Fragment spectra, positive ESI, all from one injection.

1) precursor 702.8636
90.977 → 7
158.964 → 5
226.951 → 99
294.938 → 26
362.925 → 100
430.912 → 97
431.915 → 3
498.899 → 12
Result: Reads as salt cluster ion (C10H6O16F6Na9+). (p = 0.91).

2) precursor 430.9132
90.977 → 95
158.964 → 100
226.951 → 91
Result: Reads as inorganic or metal-containing ion. (p = 0.80).

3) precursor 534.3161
57.034 → 10 <C3H5O+>
86.096 → 20 <C5H12N+>
104.107 → 100 <C5H14NO+>
105.109 → 7
146.979 → 23
269.268 → 7
329.263 → 3
330.996 → 3
351.240 → 6
475.241 → 100 <C21H41NaO8P+>
476.251 → 22
534.314 → 75 <C24H50NNaO8P+ (precursor)>
Result: Tentatively the lipid LPC 16:0;O (C24H50NO8P, [M+Na]+). (p = 0.94).

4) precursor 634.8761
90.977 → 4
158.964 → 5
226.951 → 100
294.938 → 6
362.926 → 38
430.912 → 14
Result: Reads as inorganic or metal-containing ion. (p = 0.80).

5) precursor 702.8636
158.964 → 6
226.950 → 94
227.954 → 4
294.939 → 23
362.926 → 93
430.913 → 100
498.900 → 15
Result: Reads as salt cluster ion (C10H6O16F6Na9+). (p = 0.91).

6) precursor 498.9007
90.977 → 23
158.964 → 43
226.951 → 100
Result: Reads as inorganic or metal-containing ion. (p = 0.80).

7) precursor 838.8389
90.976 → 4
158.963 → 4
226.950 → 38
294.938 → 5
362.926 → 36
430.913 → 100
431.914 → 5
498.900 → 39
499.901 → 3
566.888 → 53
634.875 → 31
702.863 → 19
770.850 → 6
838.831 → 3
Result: Reads as salt cluster ion (C12H8O20F6Na11+). (p = 0.92).

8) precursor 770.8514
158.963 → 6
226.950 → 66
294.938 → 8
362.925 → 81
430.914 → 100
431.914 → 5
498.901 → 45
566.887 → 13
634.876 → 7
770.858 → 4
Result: Reads as salt cluster ion (C11H7O18F6Na10+). (p = 0.90).

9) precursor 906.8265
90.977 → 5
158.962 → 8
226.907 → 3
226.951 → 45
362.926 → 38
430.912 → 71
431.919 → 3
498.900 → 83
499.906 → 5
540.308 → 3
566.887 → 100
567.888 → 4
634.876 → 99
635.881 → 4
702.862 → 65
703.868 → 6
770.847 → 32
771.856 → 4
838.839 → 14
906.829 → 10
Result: Reads as salt cluster ion (C13H13O26Na14+). (p = 0.70).

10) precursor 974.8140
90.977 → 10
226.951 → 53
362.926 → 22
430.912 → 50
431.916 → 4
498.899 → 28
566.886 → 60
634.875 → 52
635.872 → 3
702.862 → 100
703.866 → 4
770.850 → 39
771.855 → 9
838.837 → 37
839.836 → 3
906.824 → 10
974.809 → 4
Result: Reads as salt cluster ion (C14H14O28Na15+). (p = 0.73).

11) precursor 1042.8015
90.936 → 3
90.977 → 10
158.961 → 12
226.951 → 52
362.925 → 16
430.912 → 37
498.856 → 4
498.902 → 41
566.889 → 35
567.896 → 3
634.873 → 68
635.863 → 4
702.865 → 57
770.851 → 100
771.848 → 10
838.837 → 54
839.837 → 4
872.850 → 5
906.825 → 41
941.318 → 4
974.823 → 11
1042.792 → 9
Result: Reads as salt cluster ion (C15H13O28F3Na15+). (p = 0.73).

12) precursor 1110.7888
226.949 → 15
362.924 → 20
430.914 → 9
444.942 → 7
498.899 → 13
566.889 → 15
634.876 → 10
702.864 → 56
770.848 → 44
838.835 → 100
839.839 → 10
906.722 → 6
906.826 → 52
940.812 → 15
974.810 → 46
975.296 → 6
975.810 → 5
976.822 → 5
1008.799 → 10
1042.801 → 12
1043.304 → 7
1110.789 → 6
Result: Reads as salt cluster ion (C16H12O28F6Na15+). (p = 0.61).

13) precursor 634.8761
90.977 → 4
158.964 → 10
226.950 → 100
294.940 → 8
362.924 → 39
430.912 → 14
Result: Reads as inorganic or metal-containing ion. (p = 0.80).

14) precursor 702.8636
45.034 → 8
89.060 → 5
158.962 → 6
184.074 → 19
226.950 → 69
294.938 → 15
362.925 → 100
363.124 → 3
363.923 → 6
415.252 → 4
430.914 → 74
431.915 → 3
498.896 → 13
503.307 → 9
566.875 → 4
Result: Fragments with one fitting formula: 89.060 C4H9O2+, 45.034 C2H5O+.

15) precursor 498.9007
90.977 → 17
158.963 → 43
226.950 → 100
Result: Reads as salt cluster ion (C7H3O10F6Na6+). (p = 0.96).

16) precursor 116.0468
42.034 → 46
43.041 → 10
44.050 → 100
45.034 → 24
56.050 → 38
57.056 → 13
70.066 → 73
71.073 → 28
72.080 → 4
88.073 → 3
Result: Fragments with one fitting formula: 45.034 C2H5O+, 44.050 C2H6N+, 42.034 C2H4N+.

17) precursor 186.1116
41.040 → 7 <C3H5+>
43.018 → 11 <C2H3O+>
57.070 → 57 <C4H9+>
67.054 → 26 <C5H7+>
70.065 → 6 <C4H8N+>
74.060 → 8 <C3H8NO+>
74.097 → 9 <C4H12N+>
86.060 → 5 <C4H8NO+>
86.095 → 7 <C5H12N+>
95.050 → 12 <C6H7O+>
105.070 → 3
117.057 → 4
122.096 → 5 <C8H12N+>
124.075 → 5 <C7H10NO+>
124.113 → 3
126.091 → 100 <C7H12NO+>
127.094 → 6
128.141 → 15
130.159 → 54
168.101 → 17 <C9H14NO2+>
186.111 → 100 <C9H16NO3+ (precursor)>
Result: C9H16NO3+; most likely C9H15NO3 as [M+H]+. No structure assigned. (p = 0.86).
Chance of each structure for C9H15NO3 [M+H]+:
Ecgonine, CN1C2CCC1C(C(=O)O)C(O)C2 (0.12)
something else (0.88)

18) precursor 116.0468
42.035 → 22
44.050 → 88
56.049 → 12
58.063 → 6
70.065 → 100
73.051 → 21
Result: Fragments with one fitting formula: 44.050 C2H6N+, 42.035 C2H4N+.

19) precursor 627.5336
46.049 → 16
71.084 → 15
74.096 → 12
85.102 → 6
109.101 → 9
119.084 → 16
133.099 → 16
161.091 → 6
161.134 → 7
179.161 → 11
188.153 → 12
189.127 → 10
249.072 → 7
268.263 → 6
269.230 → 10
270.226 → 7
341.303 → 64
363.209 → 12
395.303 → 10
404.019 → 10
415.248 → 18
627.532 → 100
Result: Fragments with one fitting formula: 161.091 C6H13N2O3+, 85.102 C6H13+, 74.096 C4H12N+.

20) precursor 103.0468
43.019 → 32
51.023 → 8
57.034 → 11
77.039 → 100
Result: Unassigned.

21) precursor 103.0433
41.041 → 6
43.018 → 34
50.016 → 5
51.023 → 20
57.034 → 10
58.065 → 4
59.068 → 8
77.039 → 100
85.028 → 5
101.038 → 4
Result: No annotation.

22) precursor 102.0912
43.054 → 6 <C3H7+>
58.066 → 100 <C3H8N+>
59.073 → 100
84.080 → 15 <C5H10N+>
102.091 → 31 <C5H12NO+ (precursor)>
Result: [M]+ of C5H12NO; a weak lead is Glycine betaine aldehyde, C[N+](C)(C)CC=O or something close to it. (p = 0.59).
Chance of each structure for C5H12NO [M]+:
Glycine betaine aldehyde, C[N+](C)(C)CC=O (0.43)
something else (0.57)

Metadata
Species: Homo sapiens
Acquired on: 6545 Q-TOF LC/MS
Study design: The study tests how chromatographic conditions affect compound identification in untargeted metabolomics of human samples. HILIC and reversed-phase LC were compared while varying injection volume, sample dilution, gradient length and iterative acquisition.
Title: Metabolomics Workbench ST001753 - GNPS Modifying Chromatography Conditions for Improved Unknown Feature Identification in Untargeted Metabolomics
